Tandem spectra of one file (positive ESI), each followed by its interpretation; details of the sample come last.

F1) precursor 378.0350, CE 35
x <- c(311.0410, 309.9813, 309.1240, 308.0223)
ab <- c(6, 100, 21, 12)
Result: Reads as inorganic or metal-containing ion. A better scan would help confirm this. (p = 0.78). tR 35.4 min.

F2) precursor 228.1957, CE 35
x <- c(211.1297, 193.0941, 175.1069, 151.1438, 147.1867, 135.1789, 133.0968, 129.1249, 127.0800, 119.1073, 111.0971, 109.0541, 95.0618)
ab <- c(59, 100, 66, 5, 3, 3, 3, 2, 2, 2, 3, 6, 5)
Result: Best ion formula, uncertain: C13H26NO2+. A better scan would help confirm this. Some main peaks are unassigned, so the spectrum may be mixed. tR 35.7 min.

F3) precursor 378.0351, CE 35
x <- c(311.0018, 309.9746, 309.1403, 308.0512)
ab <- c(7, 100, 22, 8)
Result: Reads as inorganic or metal-containing ion. A better scan would help confirm this. (p = 0.78). tR 35.6 min.

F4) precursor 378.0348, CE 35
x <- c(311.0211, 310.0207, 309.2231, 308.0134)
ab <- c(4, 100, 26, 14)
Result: Reads as inorganic or metal-containing ion. A better scan would help confirm this. (p = 0.78). tR 35.5 min.

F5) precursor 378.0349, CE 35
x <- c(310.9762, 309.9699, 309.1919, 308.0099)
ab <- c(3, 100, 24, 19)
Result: Reads as inorganic or metal-containing ion. A better scan would help confirm this. (p = 0.78). tR 35.6 min.

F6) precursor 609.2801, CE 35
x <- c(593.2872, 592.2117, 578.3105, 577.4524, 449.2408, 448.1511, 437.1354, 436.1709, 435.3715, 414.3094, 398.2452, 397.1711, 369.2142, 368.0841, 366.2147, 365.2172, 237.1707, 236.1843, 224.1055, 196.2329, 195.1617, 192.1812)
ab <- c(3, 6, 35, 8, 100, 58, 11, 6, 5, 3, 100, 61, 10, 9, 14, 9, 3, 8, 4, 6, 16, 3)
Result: Tentatively Reserpine, COC(=O)C1C2CC3c4[nH]c5cc(OC)ccc5c4CCN3CC2CC(OC(=O)c2cc(OC)c(OC)c(OC)c2)C1OC (C33H40N2O9, [M+H]+). A better scan would help confirm this. (p = 0.58). tR 35.5 min.
Candidates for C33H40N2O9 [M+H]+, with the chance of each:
0.58 Reserpine, COC(=O)C1C2CC3c4[nH]c5cc(OC)ccc5c4CCN3CC2CC(OC(=O)c2cc(OC)c(OC)c(OC)c2)C1OC
0.08 Methoserpidine, COC(=O)C1C2CC3c4[nH]c5ccc(OC)cc5c4CCN3CC2CC(OC(=O)c2cc(OC)c(OC)c(OC)c2)C1OC
0.34 none of these
Fragment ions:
236.1843 C11H26NO4+
365.2172 C17H33O8+
437.1354 C23H21N2O7+

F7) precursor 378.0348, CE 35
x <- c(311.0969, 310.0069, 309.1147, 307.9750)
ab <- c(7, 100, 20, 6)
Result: Reads as inorganic or metal-containing ion. A better scan would help confirm this. (p = 0.78). tR 35.4 min.

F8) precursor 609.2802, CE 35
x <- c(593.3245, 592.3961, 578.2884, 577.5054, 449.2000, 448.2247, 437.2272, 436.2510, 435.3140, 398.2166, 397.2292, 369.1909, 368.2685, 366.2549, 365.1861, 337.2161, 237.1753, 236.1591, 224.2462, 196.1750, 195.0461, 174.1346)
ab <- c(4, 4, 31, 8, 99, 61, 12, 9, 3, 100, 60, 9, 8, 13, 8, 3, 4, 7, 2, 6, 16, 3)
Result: Tentatively Reserpine, COC(=O)C1C2CC3c4[nH]c5cc(OC)ccc5c4CCN3CC2CC(OC(=O)c2cc(OC)c(OC)c(OC)c2)C1OC (C33H40N2O9, [M+H]+). A better scan would help confirm this. (p = 0.58). tR 35.5 min.
Candidates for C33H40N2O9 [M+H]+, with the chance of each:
0.58 Reserpine, COC(=O)C1C2CC3c4[nH]c5cc(OC)ccc5c4CCN3CC2CC(OC(=O)c2cc(OC)c(OC)c(OC)c2)C1OC
0.08 Methoserpidine, COC(=O)C1C2CC3c4[nH]c5ccc(OC)cc5c4CCN3CC2CC(OC(=O)c2cc(OC)c(OC)c(OC)c2)C1OC
0.34 none of these
Fragment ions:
365.1861 C22H25N2O3+
369.1909 C19H29O7+
397.2292 C27H29N2O+
398.2166 C20H32NO7+
437.2272 C22H33N2O7+
448.2247 C31H30NO2+

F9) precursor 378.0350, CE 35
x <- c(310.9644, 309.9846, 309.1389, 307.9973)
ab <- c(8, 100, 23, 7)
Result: Reads as inorganic or metal-containing ion. A better scan would help confirm this. (p = 0.78). tR 35.6 min.

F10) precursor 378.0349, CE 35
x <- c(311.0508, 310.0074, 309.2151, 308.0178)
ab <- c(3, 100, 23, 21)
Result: Reads as inorganic or metal-containing ion. A better scan would help confirm this. (p = 0.78). tR 35.5 min.

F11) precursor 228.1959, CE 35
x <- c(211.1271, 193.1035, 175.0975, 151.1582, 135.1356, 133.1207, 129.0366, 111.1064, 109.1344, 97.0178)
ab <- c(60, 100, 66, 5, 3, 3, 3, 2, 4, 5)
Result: Best ion formula, uncertain: C13H26NO2+. A better scan would help confirm this. Some main peaks are unassigned, so the spectrum may be mixed. tR 35.6 min.

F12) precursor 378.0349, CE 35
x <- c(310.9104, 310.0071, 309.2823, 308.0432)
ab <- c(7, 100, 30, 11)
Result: Reads as inorganic or metal-containing ion. A better scan would help confirm this. (p = 0.78). tR 35.5 min.

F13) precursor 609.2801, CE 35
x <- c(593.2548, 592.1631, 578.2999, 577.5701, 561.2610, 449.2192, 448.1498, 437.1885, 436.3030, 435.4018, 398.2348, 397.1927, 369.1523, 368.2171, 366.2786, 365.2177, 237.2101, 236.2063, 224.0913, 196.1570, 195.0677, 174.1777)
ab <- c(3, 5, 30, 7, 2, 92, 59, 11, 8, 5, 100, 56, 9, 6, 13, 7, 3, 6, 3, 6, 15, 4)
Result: Tentatively Reserpine, COC(=O)C1C2CC3c4[nH]c5cc(OC)ccc5c4CCN3CC2CC(OC(=O)c2cc(OC)c(OC)c(OC)c2)C1OC (C33H40N2O9, [M+H]+). A better scan would help confirm this. (p = 0.58). tR 35.4 min.
Candidates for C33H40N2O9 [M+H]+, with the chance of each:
0.58 Reserpine, COC(=O)C1C2CC3c4[nH]c5cc(OC)ccc5c4CCN3CC2CC(OC(=O)c2cc(OC)c(OC)c(OC)c2)C1OC
0.08 Methoserpidine, COC(=O)C1C2CC3c4[nH]c5ccc(OC)cc5c4CCN3CC2CC(OC(=O)c2cc(OC)c(OC)c(OC)c2)C1OC
0.34 none of these
Fragment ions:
365.2177 C17H33O8+
366.2786 C25H36NO+
369.1523 C18H25O8+
437.1885 C21H29N2O8+

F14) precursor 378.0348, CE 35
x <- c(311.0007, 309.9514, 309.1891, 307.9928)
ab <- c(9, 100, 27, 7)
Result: Reads as inorganic or metal-containing ion. A better scan would help confirm this. (p = 0.78). tR 35.5 min.

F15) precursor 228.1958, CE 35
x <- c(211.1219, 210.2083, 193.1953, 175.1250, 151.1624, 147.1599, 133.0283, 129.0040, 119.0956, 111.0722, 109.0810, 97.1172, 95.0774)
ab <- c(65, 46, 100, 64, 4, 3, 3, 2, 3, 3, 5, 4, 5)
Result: Best ion formula, uncertain: C13H26NO2+. A better scan would help confirm this. Some main peaks are unassigned, so the spectrum may be mixed. tR 35.6 min.

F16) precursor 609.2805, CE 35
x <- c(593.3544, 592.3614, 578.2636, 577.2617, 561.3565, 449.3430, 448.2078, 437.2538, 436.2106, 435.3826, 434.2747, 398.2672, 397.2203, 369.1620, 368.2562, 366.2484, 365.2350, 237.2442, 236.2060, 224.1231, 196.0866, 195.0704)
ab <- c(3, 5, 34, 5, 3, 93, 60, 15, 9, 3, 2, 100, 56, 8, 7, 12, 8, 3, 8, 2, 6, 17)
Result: Tentatively Reserpine, COC(=O)C1C2CC3c4[nH]c5cc(OC)ccc5c4CCN3CC2CC(OC(=O)c2cc(OC)c(OC)c(OC)c2)C1OC (C33H40N2O9, [M+H]+). A better scan would help confirm this. (p = 0.58). tR 35.4 min.
Candidates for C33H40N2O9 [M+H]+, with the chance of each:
0.58 Reserpine, COC(=O)C1C2CC3c4[nH]c5cc(OC)ccc5c4CCN3CC2CC(OC(=O)c2cc(OC)c(OC)c(OC)c2)C1OC
0.08 Methoserpidine, COC(=O)C1C2CC3c4[nH]c5ccc(OC)cc5c4CCN3CC2CC(OC(=O)c2cc(OC)c(OC)c(OC)c2)C1OC
0.34 none of these
Fragment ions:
368.2562 C24H34NO2+
398.2672 C25H36NO3+
436.2106 C26H30NO5+

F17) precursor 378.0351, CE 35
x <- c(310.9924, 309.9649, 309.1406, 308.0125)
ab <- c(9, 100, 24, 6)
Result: Reads as inorganic or metal-containing ion. A better scan would help confirm this. (p = 0.78). tR 35.7 min.

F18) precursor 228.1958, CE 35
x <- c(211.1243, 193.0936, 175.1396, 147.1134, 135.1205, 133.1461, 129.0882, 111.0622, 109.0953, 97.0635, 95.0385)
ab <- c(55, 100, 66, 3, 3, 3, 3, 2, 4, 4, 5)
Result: Best ion formula, uncertain: C13H26NO2+. Some main peaks are unassigned, so the spectrum may be mixed. tR 35.5 min.

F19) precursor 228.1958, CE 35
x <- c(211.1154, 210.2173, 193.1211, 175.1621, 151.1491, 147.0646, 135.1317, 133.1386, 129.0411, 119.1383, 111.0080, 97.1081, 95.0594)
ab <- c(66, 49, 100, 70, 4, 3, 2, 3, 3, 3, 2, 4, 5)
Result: Best ion formula, uncertain: C13H26NO2+. A better scan would help confirm this. Some main peaks are unassigned, so the spectrum may be mixed. tR 35.7 min.

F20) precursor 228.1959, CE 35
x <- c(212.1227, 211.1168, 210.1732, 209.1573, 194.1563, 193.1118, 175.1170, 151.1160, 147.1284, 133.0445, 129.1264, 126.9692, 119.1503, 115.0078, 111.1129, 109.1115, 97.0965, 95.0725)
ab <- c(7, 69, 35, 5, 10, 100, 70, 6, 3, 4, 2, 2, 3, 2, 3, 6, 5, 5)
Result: Best ion formula, uncertain: C13H26NO2+. A better scan would help confirm this. Some main peaks are unassigned, so the spectrum may be mixed. tR 35.7 min.

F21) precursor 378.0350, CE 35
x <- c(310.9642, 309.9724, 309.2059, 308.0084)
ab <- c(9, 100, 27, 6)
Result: Reads as inorganic or metal-containing ion. (p = 0.80). tR 35.7 min.

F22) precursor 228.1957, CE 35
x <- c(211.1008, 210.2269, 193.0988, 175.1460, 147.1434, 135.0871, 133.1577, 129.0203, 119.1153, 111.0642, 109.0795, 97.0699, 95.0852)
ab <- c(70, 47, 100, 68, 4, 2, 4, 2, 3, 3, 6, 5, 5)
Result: Best ion formula, uncertain: C13H26NO2+. A better scan would help confirm this. Some main peaks are unassigned, so the spectrum may be mixed. tR 35.6 min.

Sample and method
Listed for the study as a whole: Jatropha curcas, blank sample
MS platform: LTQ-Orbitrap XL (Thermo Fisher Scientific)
Sample metadata: isolate: KDRI2022_SE15_JC0004; organism: Jatropha curcas; tissue: fruit; dev stage: stage 4
Dataset: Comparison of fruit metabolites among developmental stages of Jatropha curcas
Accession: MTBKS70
